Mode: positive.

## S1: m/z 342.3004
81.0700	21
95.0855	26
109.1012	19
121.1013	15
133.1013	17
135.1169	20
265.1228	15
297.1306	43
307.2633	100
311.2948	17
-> Fragments: 307.2633 C20H35O2+, 135.1169 C10H15+, 133.1013 C10H13+, 109.1012 C8H13+, 95.0855 C7H11+, 81.0700 C6H9+. Ion formula probably C20H40NO3+. It comes off at 636 s.

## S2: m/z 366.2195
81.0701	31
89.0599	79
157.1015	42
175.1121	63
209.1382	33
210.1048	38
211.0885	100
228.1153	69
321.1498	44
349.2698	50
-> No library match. No formula scored well. By mass alone: 157.1015 C12H13+, 89.0599 C4H9O2+, 81.0701 C6H9+. Possible markers: 89.0599 (polyethylene glycol unit). It comes off at 637 s.

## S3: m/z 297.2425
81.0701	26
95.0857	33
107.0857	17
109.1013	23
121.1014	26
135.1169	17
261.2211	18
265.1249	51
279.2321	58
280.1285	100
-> Main product ions: 279.2321 C18H31O2+, 121.1014 C9H13+, 95.0857 C7H11+. Composition C18H33O3+; not identified further. It comes off at 636 s.

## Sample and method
Source given for the study: environmental samples
Instrument: Q Exactive
Study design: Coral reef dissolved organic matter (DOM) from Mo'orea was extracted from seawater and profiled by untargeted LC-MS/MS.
Material: seawater DOM (PPL extract)
Setting: coral reef, Mo'orea
Method: Q Exactive LC-MS/MS, PPL extract
Dataset: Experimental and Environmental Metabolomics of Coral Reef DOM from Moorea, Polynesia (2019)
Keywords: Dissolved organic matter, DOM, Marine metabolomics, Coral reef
